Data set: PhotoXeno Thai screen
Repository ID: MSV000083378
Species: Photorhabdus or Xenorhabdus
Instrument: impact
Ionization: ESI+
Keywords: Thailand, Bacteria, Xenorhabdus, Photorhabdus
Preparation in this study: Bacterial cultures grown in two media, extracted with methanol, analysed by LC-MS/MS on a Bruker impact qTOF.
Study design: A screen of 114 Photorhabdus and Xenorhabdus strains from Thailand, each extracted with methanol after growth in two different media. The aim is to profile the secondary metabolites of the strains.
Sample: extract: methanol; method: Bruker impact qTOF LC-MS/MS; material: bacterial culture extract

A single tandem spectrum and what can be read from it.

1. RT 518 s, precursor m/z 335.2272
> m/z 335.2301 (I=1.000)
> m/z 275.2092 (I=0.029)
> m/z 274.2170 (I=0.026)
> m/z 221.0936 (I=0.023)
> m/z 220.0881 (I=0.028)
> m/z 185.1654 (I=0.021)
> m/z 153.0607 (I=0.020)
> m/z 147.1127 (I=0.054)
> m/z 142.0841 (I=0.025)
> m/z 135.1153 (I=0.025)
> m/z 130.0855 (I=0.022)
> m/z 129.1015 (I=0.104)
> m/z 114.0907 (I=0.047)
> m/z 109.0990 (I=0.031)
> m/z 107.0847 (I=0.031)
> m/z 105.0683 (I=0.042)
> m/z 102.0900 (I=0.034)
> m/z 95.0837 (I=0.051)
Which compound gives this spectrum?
Ion formula probably C17H32N2NaO3+. Another ion of the same compound would help confirm this.
Peak assignments: 102.0900 C5H12NO+ | 107.0847 C8H11+ | 114.0907 C6H12NO+ | 129.1015 C6H13N2O+ | 130.0855 C6H12NO2+ | 153.0607 C5H10N2NaO2+ | 185.1654 C10H21N2O+ | 335.2301 C17H32N2NaO3+ precursor
